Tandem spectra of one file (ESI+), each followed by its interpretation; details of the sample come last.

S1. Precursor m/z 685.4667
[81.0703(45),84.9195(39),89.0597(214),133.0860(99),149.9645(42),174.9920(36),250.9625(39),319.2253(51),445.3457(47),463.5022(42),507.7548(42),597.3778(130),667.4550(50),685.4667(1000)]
Losses from the precursor: H2O to 667.4550. Fragments with one fitting formula: 89.0597 C4H9O2+, 81.0703 C6H9+. Often a marker: 89.0597 (polyethylene glycol unit); isomers are possible. No confident formula. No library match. Retention 2.7 min. Collision energy 35.

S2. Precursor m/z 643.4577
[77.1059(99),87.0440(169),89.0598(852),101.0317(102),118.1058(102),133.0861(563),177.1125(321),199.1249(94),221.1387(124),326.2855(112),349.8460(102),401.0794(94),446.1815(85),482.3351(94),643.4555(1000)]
Fragments with one fitting formula: 89.0598 C4H9O2+, 87.0440 C4H7O2+. Often a marker: 89.0598 (polyethylene glycol unit); isomers are possible. No confident formula. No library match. Retention 2.7 min. Collision energy 35.

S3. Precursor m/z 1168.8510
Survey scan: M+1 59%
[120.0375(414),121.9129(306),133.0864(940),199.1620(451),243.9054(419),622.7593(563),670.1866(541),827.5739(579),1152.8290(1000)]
Tentative composition C58H122NO21+. This scan alone may not settle the call. Some main peaks are unassigned, so the spectrum may be mixed. Retention 2.7 min. Collision energy 35.

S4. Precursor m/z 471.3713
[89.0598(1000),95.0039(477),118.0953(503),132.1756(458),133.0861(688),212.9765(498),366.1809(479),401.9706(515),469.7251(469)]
Tentative composition C27H51O6+. This scan alone may not settle the call. Some main peaks are unassigned, so the spectrum may be mixed. Retention 2.7 min. Collision energy 35.

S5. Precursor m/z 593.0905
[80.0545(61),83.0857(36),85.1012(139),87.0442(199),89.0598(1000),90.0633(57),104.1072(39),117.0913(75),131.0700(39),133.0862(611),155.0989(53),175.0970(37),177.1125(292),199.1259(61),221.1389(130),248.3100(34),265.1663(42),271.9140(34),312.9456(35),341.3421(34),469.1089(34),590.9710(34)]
Fragments with one fitting formula: 117.0913 C6H13O2+, 89.0598 C4H9O2+, 87.0442 C4H7O2+, 85.1012 C6H13+. Often a marker: 89.0598 (polyethylene glycol unit); isomers are possible. Formula candidates: C16H27N4O16P2+ (score 0.12, explains 87%). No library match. The spectrum may be mixed. Retention 2.8 min. Collision energy 35.

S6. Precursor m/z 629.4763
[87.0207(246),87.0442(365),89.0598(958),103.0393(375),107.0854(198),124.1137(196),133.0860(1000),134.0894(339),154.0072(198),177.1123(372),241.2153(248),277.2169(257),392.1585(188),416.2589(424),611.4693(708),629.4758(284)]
Fragments with one fitting formula: 107.0854 C8H11+, 103.0393 C4H7O3+, 89.0598 C4H9O2+, 87.0442 C4H7O2+. Often a marker: 89.0598 (polyethylene glycol unit); isomers are possible. No confident formula. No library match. Retention 2.8 min. Collision energy 35.

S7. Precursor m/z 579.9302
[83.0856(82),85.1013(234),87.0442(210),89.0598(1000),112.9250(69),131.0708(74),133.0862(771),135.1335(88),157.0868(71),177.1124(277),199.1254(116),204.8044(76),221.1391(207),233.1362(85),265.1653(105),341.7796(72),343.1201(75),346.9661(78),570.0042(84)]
Fragments with one fitting formula: 131.0708 C6H11O3+, 89.0598 C4H9O2+, 87.0442 C4H7O2+, 85.1013 C6H13+, 83.0856 C6H11+. Often a marker: 89.0598 (polyethylene glycol unit); isomers are possible. No confident formula. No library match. The spectrum may be mixed. Retention 2.8 min. Collision energy 35.

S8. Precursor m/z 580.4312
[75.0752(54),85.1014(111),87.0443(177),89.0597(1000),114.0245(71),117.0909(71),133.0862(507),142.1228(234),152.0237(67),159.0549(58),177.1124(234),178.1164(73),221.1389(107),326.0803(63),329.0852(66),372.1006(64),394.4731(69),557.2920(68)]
Fragments with one fitting formula: 142.1228 C8H16NO+, 117.0909 C6H13O2+, 89.0597 C4H9O2+, 87.0443 C4H7O2+, 85.1014 C6H13+. Often a marker: 89.0597 (polyethylene glycol unit); isomers are possible. No confident formula. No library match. The spectrum may be mixed. Retention 2.8 min. Collision energy 35.

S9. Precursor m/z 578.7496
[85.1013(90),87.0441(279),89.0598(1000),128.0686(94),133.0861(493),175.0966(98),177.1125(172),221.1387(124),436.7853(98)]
Fragments with one fitting formula: 89.0598 C4H9O2+, 87.0441 C4H7O2+, 85.1013 C6H13+. Often a marker: 89.0598 (polyethylene glycol unit); isomers are possible. No confident formula. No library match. The spectrum may be mixed. Retention 2.8 min. Collision energy 35.

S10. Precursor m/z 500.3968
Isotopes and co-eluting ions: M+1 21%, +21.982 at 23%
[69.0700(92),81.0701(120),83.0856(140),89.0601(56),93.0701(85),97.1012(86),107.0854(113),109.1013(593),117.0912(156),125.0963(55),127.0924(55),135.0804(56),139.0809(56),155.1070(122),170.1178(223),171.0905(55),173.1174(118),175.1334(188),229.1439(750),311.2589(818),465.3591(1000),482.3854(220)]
Composition C28H54NO6+; not identified further. Class: Glycerolipids. This scan alone may not settle the call. (p = 0.95). Retention 2.9 min. Collision energy 35.
Fragment ions: 69.0700 C5H9+; 81.0701 C6H9+; 83.0856 C6H11+; 93.0701 C7H9+; 97.1012 C7H13+; 107.0854 C8H11+; 109.1013 C8H13+; 117.0912 C6H13O2+; 125.0963 C8H13O+; 135.0804 C9H11O+; 155.1070 C9H15O2+; 170.1178 C9H16NO2+; 173.1174 C9H17O3+; 175.1334 C9H19O3+; 229.1439 C12H21O4+; 311.2589 C19H35O3+; 465.3591 C28H49O5+ loss of H2O + NH3; 482.3854 C28H52NO5+ loss of H2O

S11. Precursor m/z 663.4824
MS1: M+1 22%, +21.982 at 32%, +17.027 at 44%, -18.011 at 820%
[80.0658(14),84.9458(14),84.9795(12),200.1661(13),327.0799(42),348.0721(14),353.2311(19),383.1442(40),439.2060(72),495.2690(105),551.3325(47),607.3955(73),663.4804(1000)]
Tentative composition C37H68NaO8+. The call may need more than this one scan. Retention 2.9 min. Collision energy 35.

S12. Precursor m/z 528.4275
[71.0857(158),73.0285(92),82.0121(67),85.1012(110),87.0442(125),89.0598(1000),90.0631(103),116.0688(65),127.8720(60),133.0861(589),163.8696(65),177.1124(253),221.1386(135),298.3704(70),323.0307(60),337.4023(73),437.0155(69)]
Formula candidates: C30H58NO6+ (score 0.78, explains 63%). If C30H58NO6+: peaks explained: 87.0442 C4H7O2+, 85.1012 C6H13+, 73.0285 C3H5O2+, 71.0857 C5H11+. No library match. The spectrum may be mixed. Retention 2.9 min. Collision energy 35.

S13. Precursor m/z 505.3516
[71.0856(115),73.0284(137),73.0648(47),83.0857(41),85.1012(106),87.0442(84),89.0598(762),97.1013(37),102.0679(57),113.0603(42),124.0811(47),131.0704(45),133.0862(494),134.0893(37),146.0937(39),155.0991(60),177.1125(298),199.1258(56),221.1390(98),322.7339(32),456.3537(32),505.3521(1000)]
Tentative composition C28H50NaO6+. The spectrum may be mixed. Retention 3.0 min. Collision energy 35.
Fragment ions: 71.0856 C5H11+; 73.0284 C3H5O2+; 73.0648 C4H9O+; 83.0857 C6H11+; 85.1012 C6H13+; 87.0442 C4H7O2+; 97.1013 C7H13+; 113.0603 C6H9O2+; 131.0704 C6H11O3+; 505.3521 precursor

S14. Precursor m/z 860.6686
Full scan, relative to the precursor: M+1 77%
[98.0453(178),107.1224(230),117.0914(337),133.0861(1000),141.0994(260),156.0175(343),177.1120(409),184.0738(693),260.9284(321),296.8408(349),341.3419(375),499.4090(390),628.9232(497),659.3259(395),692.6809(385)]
Fragments with one fitting formula: 117.0914 C6H13O2+. No confident formula. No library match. Retention 3.0 min. Collision energy 35.

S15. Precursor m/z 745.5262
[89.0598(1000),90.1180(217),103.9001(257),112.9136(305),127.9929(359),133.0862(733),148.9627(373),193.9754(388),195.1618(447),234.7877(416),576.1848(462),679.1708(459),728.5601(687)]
Fragments with one fitting formula: 89.0598 C4H9O2+. Often a marker: 89.0598 (polyethylene glycol unit); isomers are possible. No confident formula. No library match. Retention 3.0 min. Collision energy 35.

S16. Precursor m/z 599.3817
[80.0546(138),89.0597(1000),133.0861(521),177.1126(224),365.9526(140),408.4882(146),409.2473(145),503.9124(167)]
Fragments with one fitting formula: 89.0597 C4H9O2+. Often a marker: 89.0597 (polyethylene glycol unit); isomers are possible. Formula candidates: C32H55O10+ (score 0.17, explains 53%). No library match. Retention 3.0 min. Collision energy 35.

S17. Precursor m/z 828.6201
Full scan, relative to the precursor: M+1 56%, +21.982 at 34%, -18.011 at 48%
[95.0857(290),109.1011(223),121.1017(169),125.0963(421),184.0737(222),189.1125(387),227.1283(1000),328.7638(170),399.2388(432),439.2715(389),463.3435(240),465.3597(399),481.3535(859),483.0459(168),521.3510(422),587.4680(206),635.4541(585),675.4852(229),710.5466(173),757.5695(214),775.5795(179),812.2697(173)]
Tentative composition C46H86NO11+. (p = 0.58). Retention 3.0 min. Collision energy 35.
Fragment ions: 95.0857 C7H11+; 109.1011 C8H13+; 121.1017 C9H13+; 125.0963 C8H13O+; 184.0737 C9H12O4+•; 189.1125 C9H17O4+; 227.1283 C12H19O4+; 399.2388 C21H35O7+; 439.2715 C27H37NO4+•; 463.3435 C28H47O5+; 465.3597 C28H49O5+; 481.3535 C28H49O6+; 710.5466 C45H74O6+•; 757.5695 C42H79NO10+•

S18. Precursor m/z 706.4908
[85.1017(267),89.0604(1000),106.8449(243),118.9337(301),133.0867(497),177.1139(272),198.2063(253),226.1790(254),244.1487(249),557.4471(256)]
Fragments with one fitting formula: 89.0604 C4H9O2+, 85.1017 C6H13+. Often a marker: 89.0604 (polyethylene glycol unit); isomers are possible. No confident formula. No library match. The spectrum may be mixed. Retention 3.0 min. Collision energy 35.

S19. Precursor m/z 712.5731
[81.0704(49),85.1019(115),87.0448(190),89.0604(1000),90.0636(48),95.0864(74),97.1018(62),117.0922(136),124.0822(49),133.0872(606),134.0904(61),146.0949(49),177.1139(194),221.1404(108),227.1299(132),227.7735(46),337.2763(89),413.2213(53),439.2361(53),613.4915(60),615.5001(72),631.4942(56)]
Fragments with one fitting formula: 97.1018 C7H13+, 89.0604 C4H9O2+, 87.0448 C4H7O2+, 85.1019 C6H13+. Often a marker: 89.0604 (polyethylene glycol unit); isomers are possible. No confident formula. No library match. The spectrum may be mixed. Retention 3.0 min. Collision energy 35.

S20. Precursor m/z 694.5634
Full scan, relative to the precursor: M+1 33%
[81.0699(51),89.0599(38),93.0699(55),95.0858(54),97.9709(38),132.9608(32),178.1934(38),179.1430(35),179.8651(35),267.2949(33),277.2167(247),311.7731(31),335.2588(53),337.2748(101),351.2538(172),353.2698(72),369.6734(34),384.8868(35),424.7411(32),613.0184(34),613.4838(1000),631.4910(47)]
Tentative composition C41H76NO7+. (p = 0.62). Retention 3.0 min. Collision energy 35.
Fragment ions: 81.0699 C6H9+; 93.0699 C7H9+; 95.0858 C7H11+; 277.2167 C18H29O2+; 335.2588 C21H35O3+; 337.2748 C21H37O3+; 351.2538 C21H35O4+; 353.2698 C21H37O4+; 613.4838 C39H65O5+ loss of C2H11NO2

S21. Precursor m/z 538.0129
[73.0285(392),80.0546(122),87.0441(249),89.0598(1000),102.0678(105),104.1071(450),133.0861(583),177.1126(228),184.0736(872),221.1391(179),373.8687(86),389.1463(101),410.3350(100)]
Fragments with one fitting formula: 104.1071 C5H14NO+, 89.0598 C4H9O2+, 87.0441 C4H7O2+, 73.0285 C3H5O2+. Often a marker: 104.1071 (choline), 89.0598 (polyethylene glycol unit); isomers are possible. No confident formula. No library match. The spectrum may be mixed. Retention 3.0 min. Collision energy 35.

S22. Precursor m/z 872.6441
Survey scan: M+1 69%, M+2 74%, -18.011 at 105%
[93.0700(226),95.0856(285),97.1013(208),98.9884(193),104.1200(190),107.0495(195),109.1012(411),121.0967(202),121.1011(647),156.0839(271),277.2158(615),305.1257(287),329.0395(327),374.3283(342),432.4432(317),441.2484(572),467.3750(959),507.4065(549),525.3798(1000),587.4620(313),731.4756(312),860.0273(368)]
Fragments with one fitting formula: 121.1011 C9H13+, 121.0967 C4H13N2O2+, 109.1012 C8H13+, 107.0495 C7H7O+, 97.1013 C7H13+, 95.0856 C7H11+, 93.0700 C7H9+. No confident formula. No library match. Retention 3.0 min. Collision energy 35.

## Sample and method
Organism or sample type: Homo sapiens
Mass spectrometer: Obitrap ID-X Tribrid
This injection: clinical group: deceased body donor; method: reversed-phase C18, positive ESI, lipidomics; material: tibial bone; decomposition stage: Fresh; time: 2-10 days (fresh, pre-placement)
Dataset: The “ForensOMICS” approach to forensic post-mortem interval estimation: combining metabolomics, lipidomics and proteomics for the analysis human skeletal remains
